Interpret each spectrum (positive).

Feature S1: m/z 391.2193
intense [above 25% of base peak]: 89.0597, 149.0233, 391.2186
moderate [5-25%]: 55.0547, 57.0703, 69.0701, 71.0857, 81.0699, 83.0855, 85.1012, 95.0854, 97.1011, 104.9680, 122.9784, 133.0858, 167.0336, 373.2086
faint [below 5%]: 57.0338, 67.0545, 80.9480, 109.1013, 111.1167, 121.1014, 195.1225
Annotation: Mass differences fit H2O to 373.2086. Low-mass fragments fit 133.0858 C6H13O3+, 97.1011 C7H13+, 95.0854 C7H11+, 89.0597 C4H9O2+, 85.1012 C6H13+, 83.0855 C6H11+, 81.0699 C6H9+, 71.0857 C5H11+, 69.0701 C5H9+, 57.0703 C4H9+, 55.0547 C4H7+. Possible markers: 89.0597 (polyethylene glycol unit). Tentative formulas, best first: C19H32N2NaO5+, score 0.09. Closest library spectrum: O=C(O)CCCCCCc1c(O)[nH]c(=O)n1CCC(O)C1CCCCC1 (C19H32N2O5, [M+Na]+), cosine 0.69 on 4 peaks; too weak to name it. Eluted at 5.5 min.

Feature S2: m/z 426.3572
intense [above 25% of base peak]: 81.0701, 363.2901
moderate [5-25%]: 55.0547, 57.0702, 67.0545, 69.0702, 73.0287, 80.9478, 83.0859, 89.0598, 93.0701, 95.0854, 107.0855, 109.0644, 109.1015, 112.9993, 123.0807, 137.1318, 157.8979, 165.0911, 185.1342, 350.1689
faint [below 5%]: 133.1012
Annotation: Best ion formula, uncertain: C25H48NO4+. (p = 0.87). Eluted at 5.5 min.
Assigned peaks: 55.0547 = C4H7+; 57.0702 = C4H9+; 67.0545 = C5H7+; 69.0702 = C5H9+; 73.0287 = C3H5O2+; 81.0701 = C6H9+; 83.0859 = C6H11+; 93.0701 = C7H9+; 95.0854 = C7H11+; 107.0855 = C8H11+; 109.0644 = C7H9O+; 109.1015 = C8H13+; 123.0807 = C8H11O+; 133.1012 = C10H13+; 137.1318 = C10H17+; 165.0911 = C10H13O2+; 363.2901 = C23H39O3+

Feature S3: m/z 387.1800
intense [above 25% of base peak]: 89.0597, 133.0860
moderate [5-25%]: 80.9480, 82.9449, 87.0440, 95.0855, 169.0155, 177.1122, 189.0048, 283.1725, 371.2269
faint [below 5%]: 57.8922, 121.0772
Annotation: Best ion formula, uncertain: C22H27O6+. (p = 0.65). Eluted at 5.5 min.
Assigned peaks: 87.0440 = C4H7O2+; 95.0855 = C7H11+

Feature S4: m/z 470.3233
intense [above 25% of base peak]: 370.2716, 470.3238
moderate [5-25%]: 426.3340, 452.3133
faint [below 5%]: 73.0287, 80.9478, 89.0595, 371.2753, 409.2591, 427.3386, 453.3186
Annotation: Mass differences fit H2O to 452.3133, CO2 to 426.3340. Tentative formulas, best first: C24H44N3O6+, score 0.08. Eluted at 5.5 min.

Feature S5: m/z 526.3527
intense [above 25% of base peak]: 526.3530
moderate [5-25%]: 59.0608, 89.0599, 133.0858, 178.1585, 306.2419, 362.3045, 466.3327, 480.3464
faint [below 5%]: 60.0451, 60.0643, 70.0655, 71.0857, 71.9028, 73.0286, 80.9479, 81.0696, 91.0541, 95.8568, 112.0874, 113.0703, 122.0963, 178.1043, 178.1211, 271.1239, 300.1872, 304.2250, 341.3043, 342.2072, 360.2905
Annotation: Mass differences fit CH2O2 to 480.3464, C2H4O2 to 466.3327. Low-mass fragments fit 133.0858 C6H13O3+, 122.0963 C8H12N+, 113.0703 C5H9N2O+, 91.0541 C7H7+, 89.0599 C4H9O2+, 81.0696 C6H9+, 73.0286 C3H5O2+, 71.0857 C5H11+, 70.0655 C4H8N+, 60.0451 C2H6NO+, 59.0608 C2H7N2+. Possible markers: 133.0858 (polyethylene glycol unit), 91.0541 (benzyl or tropylium), 89.0599 (polyethylene glycol unit). Eluted at 5.6 min.

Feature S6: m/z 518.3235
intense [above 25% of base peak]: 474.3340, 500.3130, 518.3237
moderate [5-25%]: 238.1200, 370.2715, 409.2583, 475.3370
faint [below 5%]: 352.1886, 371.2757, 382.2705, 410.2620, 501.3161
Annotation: Mass differences fit H2O to 500.3130, CO2 to 474.3340. Tentative formulas, best first: C24H50NNaO7P+, score 0.35; C31H45NNaO4+, score 0.12. Eluted at 5.6 min.

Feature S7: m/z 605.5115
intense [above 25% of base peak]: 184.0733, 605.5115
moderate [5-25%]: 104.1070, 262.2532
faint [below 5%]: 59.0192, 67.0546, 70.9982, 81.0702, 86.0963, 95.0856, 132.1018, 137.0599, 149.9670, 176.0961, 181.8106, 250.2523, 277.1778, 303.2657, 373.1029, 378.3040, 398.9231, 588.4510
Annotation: Low-mass fragments fit 132.1018 C6H14NO2+, 104.1070 C5H14NO+, 95.0856 C7H11+, 86.0963 C5H12N+. Possible markers: 104.1070 (choline). Eluted at 5.6 min.

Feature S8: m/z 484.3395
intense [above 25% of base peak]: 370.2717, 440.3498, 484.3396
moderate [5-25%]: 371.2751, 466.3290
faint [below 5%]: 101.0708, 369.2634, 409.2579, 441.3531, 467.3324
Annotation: Best ion formula, uncertain: C28H47NNaO4+. (p = 0.51). Eluted at 5.7 min.
Assigned peaks: 370.2717 = C22H37NNaO2+; 440.3498 = C27H47NNaO2+; 466.3290 = C28H45NNaO3+; 484.3396 = C28H47NNaO4+ precursor

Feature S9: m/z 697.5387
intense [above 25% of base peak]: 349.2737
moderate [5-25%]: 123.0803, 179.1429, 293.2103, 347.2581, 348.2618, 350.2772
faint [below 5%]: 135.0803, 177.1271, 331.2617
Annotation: Best ion formula, uncertain: C44H73O6+. (p = 0.65). Eluted at 5.7 min.
Assigned peaks: 123.0803 = C8H11O+; 177.1271 = C12H17O+; 179.1429 = C12H19O+; 293.2103 = C18H29O3+; 347.2581 = C22H35O3+; 349.2737 = C22H37O3+

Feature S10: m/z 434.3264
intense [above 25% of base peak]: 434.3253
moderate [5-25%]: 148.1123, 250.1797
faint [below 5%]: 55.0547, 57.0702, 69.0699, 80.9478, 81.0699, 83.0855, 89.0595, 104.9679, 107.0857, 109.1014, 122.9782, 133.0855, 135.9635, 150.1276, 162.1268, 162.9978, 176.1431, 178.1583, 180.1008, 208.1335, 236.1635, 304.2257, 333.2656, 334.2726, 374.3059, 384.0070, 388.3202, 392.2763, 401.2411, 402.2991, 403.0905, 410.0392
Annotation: Best ion formula, uncertain: C26H44NO4+. (p = 0.86). Eluted at 5.7 min.
Assigned peaks: 55.0547 = C4H7+; 57.0702 = C4H9+; 69.0699 = C5H9+; 81.0699 = C6H9+; 83.0855 = C6H11+; 107.0857 = C8H11+; 109.1014 = C8H13+; 148.1123 = C10H14N+; 150.1276 = C10H16N+; 162.1268 = C11H16N+; 176.1431 = C12H18N+; 178.1583 = C12H20N+; 180.1008 = C10H14NO2+; 208.1335 = C12H18NO2+; 236.1635 = C14H22NO2+; 250.1797 = C15H24NO2+; 304.2257 = C19H30NO2+; 333.2656 = C21H35NO2+•; 334.2726 = C21H36NO2+; 374.3059 = C24H40NO2+; 388.3202 = C25H42NO2+; 402.2991 = C25H40NO3+; 434.3253 = C26H44NO4+ precursor

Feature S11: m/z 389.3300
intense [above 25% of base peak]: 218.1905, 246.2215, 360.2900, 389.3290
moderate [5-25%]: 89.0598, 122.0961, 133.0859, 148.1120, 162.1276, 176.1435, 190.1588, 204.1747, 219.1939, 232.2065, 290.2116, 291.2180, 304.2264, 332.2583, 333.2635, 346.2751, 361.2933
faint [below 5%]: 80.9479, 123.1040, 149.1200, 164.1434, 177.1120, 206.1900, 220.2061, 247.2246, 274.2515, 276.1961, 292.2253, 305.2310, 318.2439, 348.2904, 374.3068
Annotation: Low-mass fragments fit 162.1276 C11H16N+, 148.1120 C10H14N+, 133.0859 C6H13O3+, 122.0961 C8H12N+, 89.0598 C4H9O2+. Possible markers: 89.0598 (polyethylene glycol unit). Eluted at 5.8 min.

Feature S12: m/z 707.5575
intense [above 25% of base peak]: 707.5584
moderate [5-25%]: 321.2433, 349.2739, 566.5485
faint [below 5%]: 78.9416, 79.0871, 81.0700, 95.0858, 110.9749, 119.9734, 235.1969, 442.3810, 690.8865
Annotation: Low-mass fragments fit 95.0858 C7H11+, 81.0700 C6H9+. Eluted at 5.8 min.

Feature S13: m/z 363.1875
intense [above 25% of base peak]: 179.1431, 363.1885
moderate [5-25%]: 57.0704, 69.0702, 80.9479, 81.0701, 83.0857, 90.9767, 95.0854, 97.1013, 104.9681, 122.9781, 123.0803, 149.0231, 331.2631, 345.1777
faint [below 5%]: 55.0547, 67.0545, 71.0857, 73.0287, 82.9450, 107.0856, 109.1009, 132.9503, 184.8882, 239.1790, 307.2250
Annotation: Mass differences fit H2O to 345.1777. Low-mass fragments fit 109.1009 C8H13+, 107.0856 C8H11+, 97.1013 C7H13+, 95.0854 C7H11+, 83.0857 C6H11+, 81.0701 C6H9+, 73.0287 C3H5O2+, 71.0857 C5H11+, 69.0702 C5H9+, 67.0545 C5H7+, 57.0704 C4H9+, 55.0547 C4H7+. Eluted at 5.8 min.

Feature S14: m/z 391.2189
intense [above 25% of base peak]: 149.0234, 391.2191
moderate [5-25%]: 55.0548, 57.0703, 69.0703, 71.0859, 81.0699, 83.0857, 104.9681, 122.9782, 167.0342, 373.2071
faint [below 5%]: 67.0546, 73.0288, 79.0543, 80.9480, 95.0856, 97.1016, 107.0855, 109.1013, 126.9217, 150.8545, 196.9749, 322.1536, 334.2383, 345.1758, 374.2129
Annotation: Low-mass fragments fit 83.0857 C6H11+, 81.0699 C6H9+, 71.0859 C5H11+, 69.0703 C5H9+, 57.0703 C4H9+, 55.0548 C4H7+. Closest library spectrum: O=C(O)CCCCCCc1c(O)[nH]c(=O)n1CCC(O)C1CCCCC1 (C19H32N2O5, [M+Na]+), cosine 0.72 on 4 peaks; too weak to name it. Eluted at 5.9 min.

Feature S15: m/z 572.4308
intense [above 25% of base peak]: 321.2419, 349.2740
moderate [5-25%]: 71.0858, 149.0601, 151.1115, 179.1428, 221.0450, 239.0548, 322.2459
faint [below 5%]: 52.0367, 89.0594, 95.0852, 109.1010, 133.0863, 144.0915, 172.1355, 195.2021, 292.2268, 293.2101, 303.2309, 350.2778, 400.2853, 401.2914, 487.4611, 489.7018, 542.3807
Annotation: Best ion formula, uncertain: C35H58NO5+. (p = 0.55). Eluted at 5.9 min.
Assigned peaks: 71.0858 = C5H11+; 149.0601 = C9H9O2+; 151.1115 = C10H15O+; 179.1428 = C12H19O+; 221.0450 = C11H9O5+; 321.2419 = C20H33O3+; 349.2740 = C22H37O3+; 400.2853 = C25H38NO3+

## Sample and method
Source given for the study: environmental samples
Mass spectrometer: Q Exactive
Preparation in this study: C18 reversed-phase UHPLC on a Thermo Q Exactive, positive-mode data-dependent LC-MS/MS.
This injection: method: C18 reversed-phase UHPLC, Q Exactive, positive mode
Study: EMP 500 Metabolomics
Tags: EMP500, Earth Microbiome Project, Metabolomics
